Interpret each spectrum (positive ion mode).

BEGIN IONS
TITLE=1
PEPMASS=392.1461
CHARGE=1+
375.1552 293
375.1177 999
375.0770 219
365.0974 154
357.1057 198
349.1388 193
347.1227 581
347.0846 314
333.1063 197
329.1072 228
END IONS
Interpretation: Neutral losses: NH3 to 375.1177, HNCO to 349.1388, CH3NO to 347.1227. Formula: undetermined. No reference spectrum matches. Eluted at 62 s.

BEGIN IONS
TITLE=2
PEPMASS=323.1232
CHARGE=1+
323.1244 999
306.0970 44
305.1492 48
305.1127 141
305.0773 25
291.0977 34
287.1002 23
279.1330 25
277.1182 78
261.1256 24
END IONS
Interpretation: Neutral losses: NH3 to 306.0970, H2O to 305.1127, CO2 to 279.1330, CH2O2 to 277.1182. Formula: undetermined. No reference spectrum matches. Eluted at 64 s.

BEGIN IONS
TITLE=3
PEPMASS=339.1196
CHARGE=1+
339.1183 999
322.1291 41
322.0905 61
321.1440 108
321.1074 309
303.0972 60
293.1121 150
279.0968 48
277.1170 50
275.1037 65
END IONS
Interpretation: Neutral losses: H2O to 321.1074, 2 H2O to 303.0972, C2H4O2 to 279.0968, CH2O2 + H2O to 275.1037. Formula: undetermined. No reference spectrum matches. Eluted at 66 s.

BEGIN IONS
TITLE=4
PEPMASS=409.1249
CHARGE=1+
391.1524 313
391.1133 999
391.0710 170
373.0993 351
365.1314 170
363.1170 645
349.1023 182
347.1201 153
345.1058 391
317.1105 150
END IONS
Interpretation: Neutral losses: H2O to 391.1133, C2H4O2 to 349.1023. Formula: undetermined. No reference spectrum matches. Eluted at 67 s.

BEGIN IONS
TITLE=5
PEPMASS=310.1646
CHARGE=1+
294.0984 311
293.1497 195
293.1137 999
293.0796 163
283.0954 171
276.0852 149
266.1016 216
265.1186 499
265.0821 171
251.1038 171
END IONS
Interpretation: Best ion formula, uncertain: C16H24NO5+. This ion alone may not settle the call. Much of the strong signal is not assigned to this ion. Eluted at 67 s.

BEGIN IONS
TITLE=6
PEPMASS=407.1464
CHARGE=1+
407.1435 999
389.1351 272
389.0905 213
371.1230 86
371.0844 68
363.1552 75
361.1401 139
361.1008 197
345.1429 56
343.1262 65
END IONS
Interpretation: Best ion formula, uncertain: C22H24NaO6+. Eluted at 71 s.

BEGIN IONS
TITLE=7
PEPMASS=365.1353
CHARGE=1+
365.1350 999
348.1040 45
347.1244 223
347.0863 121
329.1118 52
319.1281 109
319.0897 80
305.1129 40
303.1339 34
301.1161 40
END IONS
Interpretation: Best ion formula, uncertain: C20H22NaO5+. This ion alone may not settle the call. Eluted at 73 s.

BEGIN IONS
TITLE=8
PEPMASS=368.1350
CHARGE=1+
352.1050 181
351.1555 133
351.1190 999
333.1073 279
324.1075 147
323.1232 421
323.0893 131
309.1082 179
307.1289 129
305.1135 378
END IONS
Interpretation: Likely metal adduct ion. Confidence 0.70. Eluted at 74 s.

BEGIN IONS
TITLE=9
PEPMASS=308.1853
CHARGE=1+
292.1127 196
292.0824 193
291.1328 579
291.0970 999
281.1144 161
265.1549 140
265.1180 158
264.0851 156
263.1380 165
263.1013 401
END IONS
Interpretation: Likely metal adduct ion. Confidence 0.80. Eluted at 74 s.

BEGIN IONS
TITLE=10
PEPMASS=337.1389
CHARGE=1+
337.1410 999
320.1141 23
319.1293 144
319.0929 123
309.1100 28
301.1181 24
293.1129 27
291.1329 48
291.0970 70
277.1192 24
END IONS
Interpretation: Neutral losses: 2 H2O to 301.1181, CH2O2 to 291.1329, C2H6O to 291.0970. Formula: undetermined. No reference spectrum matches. Eluted at 75 s.

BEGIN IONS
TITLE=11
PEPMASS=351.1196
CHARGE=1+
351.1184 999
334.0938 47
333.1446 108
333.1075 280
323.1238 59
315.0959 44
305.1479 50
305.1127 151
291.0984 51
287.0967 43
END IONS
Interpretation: Neutral losses: H2O to 333.1075, CO to 323.1238, CH2O2 to 305.1127, C2H4O2 to 291.0984. Formula: undetermined. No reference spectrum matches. Eluted at 76 s.

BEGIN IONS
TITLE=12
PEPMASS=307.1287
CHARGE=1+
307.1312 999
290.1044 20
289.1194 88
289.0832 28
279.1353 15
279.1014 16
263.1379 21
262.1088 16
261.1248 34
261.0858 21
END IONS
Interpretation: Neutral losses: CO2 to 263.1379, C2H6O to 261.0858. Formula: undetermined. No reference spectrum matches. Eluted at 76 s.

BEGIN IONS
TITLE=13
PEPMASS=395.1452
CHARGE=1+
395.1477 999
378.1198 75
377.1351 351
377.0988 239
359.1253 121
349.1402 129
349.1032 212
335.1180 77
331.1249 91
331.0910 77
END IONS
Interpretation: Likely metal adduct ion. Confidence 0.67. Eluted at 79 s.

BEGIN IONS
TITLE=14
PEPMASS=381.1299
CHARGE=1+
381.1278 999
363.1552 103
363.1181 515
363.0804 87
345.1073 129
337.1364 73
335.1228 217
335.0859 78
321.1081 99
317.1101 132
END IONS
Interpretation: Likely metal adduct ion. Confidence 0.64. Eluted at 79 s.

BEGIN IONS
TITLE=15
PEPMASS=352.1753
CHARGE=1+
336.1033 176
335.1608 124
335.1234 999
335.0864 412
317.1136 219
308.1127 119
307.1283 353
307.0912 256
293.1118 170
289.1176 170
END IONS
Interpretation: Likely metal adduct ion. Confidence 0.83. Eluted at 81 s.

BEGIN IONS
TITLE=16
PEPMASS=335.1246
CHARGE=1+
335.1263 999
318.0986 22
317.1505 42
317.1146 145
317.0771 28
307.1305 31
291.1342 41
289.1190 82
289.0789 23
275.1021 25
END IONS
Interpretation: Neutral losses: CO2 to 291.1342, CH2O2 to 289.1190, C2H4O2 to 275.1021. Formula: undetermined. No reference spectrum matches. Eluted at 82 s.

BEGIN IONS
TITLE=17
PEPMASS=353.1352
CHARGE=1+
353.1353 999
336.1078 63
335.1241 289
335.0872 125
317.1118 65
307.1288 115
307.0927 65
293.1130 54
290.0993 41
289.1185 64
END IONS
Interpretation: Neutral losses: H2O to 335.1241, CH2O2 to 307.1288, C2H6O to 307.0927, CH2O2 + H2O to 289.1185. Formula: undetermined. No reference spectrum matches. Eluted at 83 s.

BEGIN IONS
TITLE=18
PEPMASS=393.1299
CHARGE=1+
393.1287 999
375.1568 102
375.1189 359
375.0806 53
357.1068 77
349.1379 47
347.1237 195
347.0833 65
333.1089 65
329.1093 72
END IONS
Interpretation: Best ion formula, uncertain: C21H22NaO6+. This ion alone may not settle the call. Eluted at 83 s.

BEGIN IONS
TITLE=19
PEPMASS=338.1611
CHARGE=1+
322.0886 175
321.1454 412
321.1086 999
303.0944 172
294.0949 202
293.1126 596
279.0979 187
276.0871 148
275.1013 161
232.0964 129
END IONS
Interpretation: Likely metal adduct ion. Confidence 0.75. Eluted at 84 s.

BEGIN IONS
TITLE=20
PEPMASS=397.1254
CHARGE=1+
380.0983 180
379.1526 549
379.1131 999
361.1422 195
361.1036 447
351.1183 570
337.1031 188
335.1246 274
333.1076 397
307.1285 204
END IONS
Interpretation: Neutral losses: H2O to 379.1131, 2 H2O to 361.1036, CH2O2 to 351.1183, CH2O2 + H2O to 333.1076. Formula: undetermined. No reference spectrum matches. Eluted at 86 s.

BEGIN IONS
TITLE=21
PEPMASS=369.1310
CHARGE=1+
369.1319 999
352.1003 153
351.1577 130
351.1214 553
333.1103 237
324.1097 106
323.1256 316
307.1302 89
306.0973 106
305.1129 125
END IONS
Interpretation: Neutral losses: CH3NO to 324.1097, CH2O2 to 323.1256. Formula: undetermined. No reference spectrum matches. Eluted at 88 s.

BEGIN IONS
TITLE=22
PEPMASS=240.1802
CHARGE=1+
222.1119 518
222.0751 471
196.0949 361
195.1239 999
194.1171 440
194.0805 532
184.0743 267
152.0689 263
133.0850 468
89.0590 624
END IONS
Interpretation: The ion is C10H26NO5+. This scan alone may not settle the call. Eluted at 91 s.

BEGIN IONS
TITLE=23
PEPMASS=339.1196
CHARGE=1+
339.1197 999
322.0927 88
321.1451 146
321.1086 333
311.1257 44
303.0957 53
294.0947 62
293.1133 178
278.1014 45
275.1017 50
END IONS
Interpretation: Neutral losses: NH3 to 322.0927, H2O to 321.1086, CH2O2 to 293.1133, CH2O2 + H2O to 275.1017. Formula: undetermined. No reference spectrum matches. Eluted at 94 s.

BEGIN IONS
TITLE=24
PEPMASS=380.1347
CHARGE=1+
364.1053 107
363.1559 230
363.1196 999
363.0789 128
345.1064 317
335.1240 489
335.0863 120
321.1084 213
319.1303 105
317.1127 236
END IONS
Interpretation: Likely metal adduct ion. Confidence 0.60. Eluted at 95 s.

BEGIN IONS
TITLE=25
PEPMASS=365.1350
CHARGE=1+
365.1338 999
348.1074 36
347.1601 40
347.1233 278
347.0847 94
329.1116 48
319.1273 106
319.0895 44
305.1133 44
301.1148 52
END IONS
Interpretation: Neutral losses: NH3 to 348.1074, H2O to 347.1233, C2H4O2 to 305.1133. Formula: undetermined. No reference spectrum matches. Eluted at 97 s.

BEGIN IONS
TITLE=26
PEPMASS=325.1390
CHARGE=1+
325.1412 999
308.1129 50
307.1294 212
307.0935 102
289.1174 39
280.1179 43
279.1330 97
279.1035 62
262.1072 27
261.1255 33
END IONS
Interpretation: Neutral losses: 2 H2O to 289.1174, CH3NO to 280.1179, CH2O2 to 279.1330. Formula: undetermined. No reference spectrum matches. Eluted at 100 s.

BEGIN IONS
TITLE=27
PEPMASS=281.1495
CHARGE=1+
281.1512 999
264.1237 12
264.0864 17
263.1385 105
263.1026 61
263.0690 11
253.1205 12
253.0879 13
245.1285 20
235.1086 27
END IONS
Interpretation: Neutral losses: H2O to 263.1385, 2 H2O to 245.1285. Formula: undetermined. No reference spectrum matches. Eluted at 101 s.

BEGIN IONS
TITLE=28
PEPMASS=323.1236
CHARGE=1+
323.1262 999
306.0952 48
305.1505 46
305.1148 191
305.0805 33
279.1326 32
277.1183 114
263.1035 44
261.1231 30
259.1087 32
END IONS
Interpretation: Neutral losses: NH3 to 306.0952, CO2 to 279.1326, CH2O2 to 277.1183. Formula: undetermined. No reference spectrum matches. Eluted at 102 s.

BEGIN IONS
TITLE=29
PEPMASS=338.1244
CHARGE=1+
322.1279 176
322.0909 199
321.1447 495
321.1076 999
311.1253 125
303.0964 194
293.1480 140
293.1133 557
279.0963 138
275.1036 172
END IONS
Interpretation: Likely metal adduct ion. Confidence 0.65. Eluted at 103 s.

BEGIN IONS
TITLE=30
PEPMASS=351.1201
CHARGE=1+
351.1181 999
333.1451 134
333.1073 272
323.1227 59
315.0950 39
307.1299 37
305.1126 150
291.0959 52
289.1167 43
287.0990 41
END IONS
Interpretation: Neutral losses: CO2 to 307.1299. Formula: undetermined. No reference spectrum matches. Eluted at 106 s.

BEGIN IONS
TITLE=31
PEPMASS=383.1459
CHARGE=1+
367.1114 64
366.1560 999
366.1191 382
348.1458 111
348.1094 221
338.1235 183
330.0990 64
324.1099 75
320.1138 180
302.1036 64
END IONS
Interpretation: Neutral losses: NH3 to 366.1191, CH3NO to 338.1235. Formula: undetermined. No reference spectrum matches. Eluted at 108 s.

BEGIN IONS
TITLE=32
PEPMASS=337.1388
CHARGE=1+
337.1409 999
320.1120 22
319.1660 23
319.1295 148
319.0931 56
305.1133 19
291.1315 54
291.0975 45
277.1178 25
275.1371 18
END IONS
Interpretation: Neutral losses: NH3 to 320.1120, CH2O2 to 291.1315, C2H4O2 to 277.1178. Formula: undetermined. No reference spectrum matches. Eluted at 108 s.

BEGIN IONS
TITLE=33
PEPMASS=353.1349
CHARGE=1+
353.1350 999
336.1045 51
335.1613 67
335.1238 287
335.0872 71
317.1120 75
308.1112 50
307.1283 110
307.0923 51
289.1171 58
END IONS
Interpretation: Neutral losses: H2O to 335.1238, 2 H2O to 317.1120, CH2O2 to 307.1283, CH2O2 + H2O to 289.1171. Formula: undetermined. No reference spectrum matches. Eluted at 109 s.

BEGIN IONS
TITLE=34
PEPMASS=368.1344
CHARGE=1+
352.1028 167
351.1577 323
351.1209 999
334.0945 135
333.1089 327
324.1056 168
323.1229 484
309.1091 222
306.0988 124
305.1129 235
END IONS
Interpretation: Likely metal adduct ion. Confidence 0.54. Eluted at 109 s.

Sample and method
Source given for the study: environmental samples
Instrument: Q Exactive
Study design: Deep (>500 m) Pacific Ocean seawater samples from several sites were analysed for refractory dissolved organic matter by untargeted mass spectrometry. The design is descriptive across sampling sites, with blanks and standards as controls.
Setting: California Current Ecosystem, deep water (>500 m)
Material: deep seawater dissolved organic matter
Dataset: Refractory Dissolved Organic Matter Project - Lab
